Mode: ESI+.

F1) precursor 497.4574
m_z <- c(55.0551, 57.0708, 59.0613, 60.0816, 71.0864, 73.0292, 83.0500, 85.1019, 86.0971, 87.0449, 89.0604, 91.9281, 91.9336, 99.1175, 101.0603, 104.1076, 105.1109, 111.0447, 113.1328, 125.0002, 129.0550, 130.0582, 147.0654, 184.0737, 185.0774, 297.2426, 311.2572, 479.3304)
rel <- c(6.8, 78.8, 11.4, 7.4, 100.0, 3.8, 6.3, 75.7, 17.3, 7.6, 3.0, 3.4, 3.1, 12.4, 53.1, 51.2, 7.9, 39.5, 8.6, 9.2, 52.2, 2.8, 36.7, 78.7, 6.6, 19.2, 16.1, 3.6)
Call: Low-mass fragments fit 113.1328 C8H17+, 104.1076 C5H14NO+, 99.1175 C7H15+, 87.0449 C4H7O2+, 86.0971 C5H12N+, 85.1019 C6H13+, 71.0864 C5H11+, 60.0816 C3H10N+, 59.0613 C2H7N2+, 57.0708 C4H9+, 55.0551 C4H7+. Often a marker: 104.1076 (choline); isomers are possible. RT = 370 s

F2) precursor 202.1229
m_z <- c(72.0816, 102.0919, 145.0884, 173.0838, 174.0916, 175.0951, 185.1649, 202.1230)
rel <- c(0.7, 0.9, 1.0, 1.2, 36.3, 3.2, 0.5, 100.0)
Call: Tentatively 6-ethoxy-2,4-dimethylquinoline, CCOc1ccc2nc(C)cc(C)c2c1 (C13H15NO, [M+H]+). RT = 388 s.
Structure candidates for C13H15NO [M+H]+, most likely first: 6-ethoxy-2,4-dimethylquinoline, CCOc1ccc2nc(C)cc(C)c2c1 (66%); none of these (34%)
Peak assignments: 174.0916 = C11H12NO+ (loss of C2H4); 202.1230 = precursor

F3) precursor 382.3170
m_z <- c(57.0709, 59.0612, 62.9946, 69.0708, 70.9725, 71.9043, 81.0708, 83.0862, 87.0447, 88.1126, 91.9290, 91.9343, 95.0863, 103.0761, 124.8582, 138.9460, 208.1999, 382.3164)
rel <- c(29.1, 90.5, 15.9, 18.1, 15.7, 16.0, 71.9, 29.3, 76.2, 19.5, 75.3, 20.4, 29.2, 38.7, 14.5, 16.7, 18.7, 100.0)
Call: Low-mass fragments fit 95.0863 C7H11+, 88.1126 C5H14N+, 87.0447 C4H7O2+, 83.0862 C6H11+, 81.0708 C6H9+, 69.0708 C5H9+, 59.0612 C2H7N2+, 57.0709 C4H9+. RT = 373 s

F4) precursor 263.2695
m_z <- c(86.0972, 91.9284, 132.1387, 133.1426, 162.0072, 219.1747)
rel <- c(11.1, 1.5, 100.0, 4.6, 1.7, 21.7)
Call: Ion formula probably C14H35N2O2+. RT = 380 s.
Peak assignments: 86.0972 = C5H12N+; 132.1387 = C7H18NO+

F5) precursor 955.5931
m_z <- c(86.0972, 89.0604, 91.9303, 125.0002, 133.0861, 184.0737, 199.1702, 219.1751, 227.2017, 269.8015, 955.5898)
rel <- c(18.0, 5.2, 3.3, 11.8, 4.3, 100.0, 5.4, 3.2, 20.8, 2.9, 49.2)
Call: Low-mass fragments fit 89.0604 C4H9O2+, 86.0972 C5H12N+. RT = 374 s

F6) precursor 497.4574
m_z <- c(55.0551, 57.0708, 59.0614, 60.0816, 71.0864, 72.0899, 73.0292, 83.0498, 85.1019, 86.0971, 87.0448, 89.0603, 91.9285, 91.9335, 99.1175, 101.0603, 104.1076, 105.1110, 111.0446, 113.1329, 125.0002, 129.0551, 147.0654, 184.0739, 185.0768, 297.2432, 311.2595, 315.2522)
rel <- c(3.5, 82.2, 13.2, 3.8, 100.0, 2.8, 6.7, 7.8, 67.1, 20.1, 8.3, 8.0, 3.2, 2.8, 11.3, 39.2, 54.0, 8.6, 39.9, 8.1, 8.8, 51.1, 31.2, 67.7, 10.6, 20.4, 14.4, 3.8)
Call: Low-mass fragments fit 113.1329 C8H17+, 104.1076 C5H14NO+, 99.1175 C7H15+, 89.0603 C4H9O2+, 87.0448 C4H7O2+, 86.0971 C5H12N+, 85.1019 C6H13+, 73.0292 C3H5O2+, 71.0864 C5H11+, 59.0614 C2H7N2+, 57.0708 C4H9+. Often a marker: 104.1076 (choline); isomers are possible. RT = 379 s

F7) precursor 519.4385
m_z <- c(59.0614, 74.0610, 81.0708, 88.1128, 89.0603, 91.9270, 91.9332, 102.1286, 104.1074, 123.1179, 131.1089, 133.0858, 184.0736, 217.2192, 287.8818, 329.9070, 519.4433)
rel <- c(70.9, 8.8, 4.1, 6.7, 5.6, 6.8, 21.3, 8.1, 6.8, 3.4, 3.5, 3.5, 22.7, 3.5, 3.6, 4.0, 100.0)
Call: Low-mass fragments fit 104.1074 C5H14NO+, 102.1286 C6H16N+, 89.0603 C4H9O2+, 88.1128 C5H14N+, 81.0708 C6H9+, 74.0610 C3H8NO+, 59.0614 C2H7N2+. RT = 380 s

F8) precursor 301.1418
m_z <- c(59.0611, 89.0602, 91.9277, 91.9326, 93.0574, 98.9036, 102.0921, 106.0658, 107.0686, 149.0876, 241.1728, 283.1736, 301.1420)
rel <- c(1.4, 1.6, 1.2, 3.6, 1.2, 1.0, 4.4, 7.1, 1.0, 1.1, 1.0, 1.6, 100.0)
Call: Low-mass fragments fit 106.0658 C7H8N+, 89.0602 C4H9O2+, 59.0611 C2H7N2+. Often a marker: 89.0602 (polyethylene glycol unit); isomers are possible. RT = 367 s

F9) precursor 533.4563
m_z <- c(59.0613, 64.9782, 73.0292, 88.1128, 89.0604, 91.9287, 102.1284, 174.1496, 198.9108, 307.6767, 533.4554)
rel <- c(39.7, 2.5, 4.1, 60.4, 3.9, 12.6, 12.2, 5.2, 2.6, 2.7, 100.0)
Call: Composition C32H62NaO4+; not identified further. This ion alone may not settle the call. Some main peaks are unassigned, so the spectrum may be mixed. RT = 366 s

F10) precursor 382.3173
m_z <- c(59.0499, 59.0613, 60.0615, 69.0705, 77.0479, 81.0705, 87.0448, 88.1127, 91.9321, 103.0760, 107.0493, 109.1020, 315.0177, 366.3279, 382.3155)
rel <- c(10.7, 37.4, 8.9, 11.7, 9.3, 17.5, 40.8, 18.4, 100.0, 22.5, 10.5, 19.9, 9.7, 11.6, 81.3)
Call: Low-mass fragments fit 109.1020 C8H13+, 88.1127 C5H14N+, 87.0448 C4H7O2+, 81.0705 C6H9+, 69.0705 C5H9+, 59.0613 C2H7N2+, 59.0499 C3H7O+. RT = 384 s

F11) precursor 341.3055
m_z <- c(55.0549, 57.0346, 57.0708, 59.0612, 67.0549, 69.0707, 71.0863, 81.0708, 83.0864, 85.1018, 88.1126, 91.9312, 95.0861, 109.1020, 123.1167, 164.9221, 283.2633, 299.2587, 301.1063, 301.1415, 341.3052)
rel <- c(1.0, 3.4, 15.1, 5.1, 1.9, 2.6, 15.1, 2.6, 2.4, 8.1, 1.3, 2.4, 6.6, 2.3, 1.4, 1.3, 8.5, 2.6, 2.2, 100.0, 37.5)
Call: Composition C21H41O3+; not identified further. Some main peaks are unassigned, so the spectrum may be mixed. RT = 387 s

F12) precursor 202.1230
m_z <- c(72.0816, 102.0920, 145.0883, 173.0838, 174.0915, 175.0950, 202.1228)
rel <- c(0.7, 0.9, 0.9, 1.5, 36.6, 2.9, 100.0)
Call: Tentatively 6-ethoxy-2,4-dimethylquinoline, CCOc1ccc2nc(C)cc(C)c2c1 (C13H15NO, [M+H]+). RT = 379 s.
Structure candidates for C13H15NO [M+H]+, most likely first: 6-ethoxy-2,4-dimethylquinoline, CCOc1ccc2nc(C)cc(C)c2c1 (66%); none of these (34%)
Peak assignments: 174.0915 = C11H12NO+ (loss of C2H4); 202.1228 = precursor

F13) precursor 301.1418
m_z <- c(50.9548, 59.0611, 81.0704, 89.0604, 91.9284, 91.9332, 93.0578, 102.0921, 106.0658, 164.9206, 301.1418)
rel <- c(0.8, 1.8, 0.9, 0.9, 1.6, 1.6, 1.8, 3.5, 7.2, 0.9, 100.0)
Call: Low-mass fragments fit 106.0658 C7H8N+, 89.0604 C4H9O2+, 81.0704 C6H9+, 59.0611 C2H7N2+. RT = 385 s

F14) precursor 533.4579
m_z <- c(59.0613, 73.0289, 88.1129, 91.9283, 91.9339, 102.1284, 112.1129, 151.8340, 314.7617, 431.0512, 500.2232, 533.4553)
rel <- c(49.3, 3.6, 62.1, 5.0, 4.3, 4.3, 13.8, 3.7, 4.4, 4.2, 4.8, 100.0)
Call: Ion formula probably C32H62NaO4+. This ion alone may not settle the call. Some main peaks are unassigned, so the spectrum may be mixed. RT = 375 s

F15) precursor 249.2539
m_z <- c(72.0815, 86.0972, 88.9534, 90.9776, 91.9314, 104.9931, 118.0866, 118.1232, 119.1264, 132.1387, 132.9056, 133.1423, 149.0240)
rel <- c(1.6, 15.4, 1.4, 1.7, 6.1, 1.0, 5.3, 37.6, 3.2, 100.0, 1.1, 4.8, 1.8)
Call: Low-mass fragments fit 132.1387 C7H18NO+, 118.1232 C6H16NO+. RT = 378 s

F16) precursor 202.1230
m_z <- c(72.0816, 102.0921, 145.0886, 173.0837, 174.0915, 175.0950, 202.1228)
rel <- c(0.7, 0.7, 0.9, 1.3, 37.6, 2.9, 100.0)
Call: Tentatively 6-ethoxy-2,4-dimethylquinoline, CCOc1ccc2nc(C)cc(C)c2c1 (C13H15NO, [M+H]+). RT = 370 s.
Structure candidates for C13H15NO [M+H]+, most likely first: 6-ethoxy-2,4-dimethylquinoline, CCOc1ccc2nc(C)cc(C)c2c1 (66%); none of these (34%)
Peak assignments: 174.0915 = C11H12NO+ (loss of C2H4); 202.1228 = precursor

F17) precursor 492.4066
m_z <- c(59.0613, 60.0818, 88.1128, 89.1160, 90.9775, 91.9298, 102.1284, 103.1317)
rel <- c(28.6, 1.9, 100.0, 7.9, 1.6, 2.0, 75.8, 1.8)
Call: Ion formula probably C30H54NO4+. RT = 374 s

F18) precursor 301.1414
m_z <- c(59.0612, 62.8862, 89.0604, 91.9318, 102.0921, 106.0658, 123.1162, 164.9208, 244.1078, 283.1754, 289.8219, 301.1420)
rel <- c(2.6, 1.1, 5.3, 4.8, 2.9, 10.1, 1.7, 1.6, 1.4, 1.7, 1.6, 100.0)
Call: Low-mass fragments fit 106.0658 C7H8N+, 89.0604 C4H9O2+, 59.0612 C2H7N2+. Often a marker: 89.0604 (polyethylene glycol unit); isomers are possible. RT = 376 s

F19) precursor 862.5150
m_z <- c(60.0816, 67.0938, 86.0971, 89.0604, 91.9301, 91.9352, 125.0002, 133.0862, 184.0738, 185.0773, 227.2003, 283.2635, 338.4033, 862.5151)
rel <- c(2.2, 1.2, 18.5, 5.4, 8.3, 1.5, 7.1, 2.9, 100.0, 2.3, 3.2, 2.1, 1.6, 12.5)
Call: Low-mass fragments fit 89.0604 C4H9O2+, 86.0971 C5H12N+. RT = 366 s

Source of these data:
Organism or sample type: Homo sapiens
Instrument: Q-Exactive
Preparation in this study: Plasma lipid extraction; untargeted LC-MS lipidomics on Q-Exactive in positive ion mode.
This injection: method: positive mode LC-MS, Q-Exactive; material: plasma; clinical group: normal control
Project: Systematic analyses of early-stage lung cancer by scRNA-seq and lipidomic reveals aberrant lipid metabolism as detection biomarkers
